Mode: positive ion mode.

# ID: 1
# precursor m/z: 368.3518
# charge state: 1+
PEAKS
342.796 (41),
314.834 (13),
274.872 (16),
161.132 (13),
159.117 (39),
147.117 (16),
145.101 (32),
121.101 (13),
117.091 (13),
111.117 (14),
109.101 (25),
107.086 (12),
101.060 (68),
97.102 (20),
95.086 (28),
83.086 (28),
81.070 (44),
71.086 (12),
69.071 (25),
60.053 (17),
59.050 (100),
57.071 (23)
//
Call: Fragments with one fitting formula: 159.117 C12H15+, 147.117 C11H15+, 145.101 C11H13+, 121.101 C9H13+, 117.091 C6H13O2+, 111.117 C8H15+, 109.101 C8H13+, 107.086 C8H11+, 101.060 C5H9O2+, 97.102 C7H13+, 95.086 C7H11+, 83.086 C6H11+, 81.070 C6H9+, 71.086 C5H11+, 69.071 C5H9+. Retention 48.9 min.

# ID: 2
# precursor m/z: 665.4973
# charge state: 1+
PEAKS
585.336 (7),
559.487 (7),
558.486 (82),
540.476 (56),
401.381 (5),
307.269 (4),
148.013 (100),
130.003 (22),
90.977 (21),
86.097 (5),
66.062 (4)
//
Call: Ion C36H71N2NaO5P+, likely [M+Na]+ of C36H71N2O5P; structure open. This ion alone may not settle the call. (p = 0.81). Retention 50.7 min.
Peak assignments: m/z 540.476 C34H63NNaO2+; m/z 148.013 C2H8NNaO3P+; m/z 86.097 C5H12N+

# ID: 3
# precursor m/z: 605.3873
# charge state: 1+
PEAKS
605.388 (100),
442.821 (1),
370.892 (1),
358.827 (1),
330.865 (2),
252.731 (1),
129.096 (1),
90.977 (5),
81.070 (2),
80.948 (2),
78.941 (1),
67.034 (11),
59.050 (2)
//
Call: Fragments with one fitting formula: 81.070 C6H9+, 59.050 C3H7O+. Retention 52.2 min.

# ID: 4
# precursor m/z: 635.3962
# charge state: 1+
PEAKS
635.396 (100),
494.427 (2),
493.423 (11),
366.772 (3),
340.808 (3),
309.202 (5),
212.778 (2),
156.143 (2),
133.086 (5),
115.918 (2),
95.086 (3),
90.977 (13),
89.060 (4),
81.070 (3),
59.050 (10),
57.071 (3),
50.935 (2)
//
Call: Fragments with one fitting formula: 133.086 C6H13O3+, 95.086 C7H11+, 89.060 C4H9O2+, 81.070 C6H9+, 59.050 C3H7O+, 57.071 C4H9+. Retention 50.1 min.

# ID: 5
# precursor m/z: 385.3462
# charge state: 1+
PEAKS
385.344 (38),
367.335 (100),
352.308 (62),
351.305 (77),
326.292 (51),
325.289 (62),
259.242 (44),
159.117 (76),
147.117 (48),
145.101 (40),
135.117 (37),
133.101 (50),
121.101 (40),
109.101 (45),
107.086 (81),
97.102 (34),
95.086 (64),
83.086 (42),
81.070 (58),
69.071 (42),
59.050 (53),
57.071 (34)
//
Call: Composition C27H45O+; not identified further. Likely class: Steroids and steroid derivatives. (p = 1.00). Retention 48.7 min.
Chance of each structure for C27H44O [M+H]+: Previtamin D3, CC1=C(C=CC2=CCCC3(C)C2CCC3C(C)CCCC(C)C)CC(O)CC1, p=0.30; CCCCCCCCC1CCC2C3=CC=C4CC(O)CCC4(C)C3CCC12C, p=0.09; CC(C)CCCC(C)C1CC2C3=CC=C4CC(O)CCC4(C)C3CCC2(C)C1, p=0.06; not listed, p=0.55
Peak assignments: m/z 385.344 C27H45O+ (precursor); m/z 351.305 C26H39+ (loss of CH6O); m/z 325.289 C24H37+ (loss of C3H8O); m/z 259.242 C19H31+; m/z 159.117 C12H15+; m/z 147.117 C11H15+; m/z 145.101 C11H13+; m/z 135.117 C10H15+; m/z 133.101 C10H13+; m/z 121.101 C9H13+; m/z 109.101 C8H13+; m/z 107.086 C8H11+; m/z 97.102 C7H13+; m/z 95.086 C7H11+; m/z 83.086 C6H11+; m/z 81.070 C6H9+; m/z 69.071 C5H9+; m/z 59.050 C3H7O+; m/z 57.071 C4H9+

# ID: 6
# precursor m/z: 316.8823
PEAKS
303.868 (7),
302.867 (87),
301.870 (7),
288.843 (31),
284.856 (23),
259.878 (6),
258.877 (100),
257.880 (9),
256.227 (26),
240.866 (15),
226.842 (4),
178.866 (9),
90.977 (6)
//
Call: Likely inorganic or metal-containing ion. (p = 0.80). Retention 52.2 min.

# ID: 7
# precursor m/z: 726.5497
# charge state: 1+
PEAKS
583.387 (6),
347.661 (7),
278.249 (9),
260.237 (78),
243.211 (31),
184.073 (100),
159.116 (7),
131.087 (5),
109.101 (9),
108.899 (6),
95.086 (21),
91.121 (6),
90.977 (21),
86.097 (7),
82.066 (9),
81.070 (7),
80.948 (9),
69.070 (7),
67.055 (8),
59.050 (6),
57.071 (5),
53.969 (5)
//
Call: Fragments with one fitting formula: 109.101 C8H13+, 95.086 C7H11+, 86.097 C5H12N+, 82.066 C5H8N+, 81.070 C6H9+, 69.070 C5H9+, 67.055 C5H7+. Retention 49.6 min.

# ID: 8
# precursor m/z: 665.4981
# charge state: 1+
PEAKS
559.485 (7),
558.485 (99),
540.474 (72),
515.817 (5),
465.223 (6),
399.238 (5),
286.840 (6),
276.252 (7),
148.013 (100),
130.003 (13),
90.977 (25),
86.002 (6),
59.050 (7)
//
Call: Composition C36H71N2NaO5P+; not identified further. This ion alone may not settle the call. Retention 51.3 min.

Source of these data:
Source: Bathymodiolus gladius
Instrument: Q Exactive
Preparation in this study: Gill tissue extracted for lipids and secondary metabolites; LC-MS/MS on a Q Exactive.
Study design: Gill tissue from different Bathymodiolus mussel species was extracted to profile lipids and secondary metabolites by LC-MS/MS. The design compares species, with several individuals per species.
Sample metadata: material: gill tissue
Project: Bathymodiolus comp
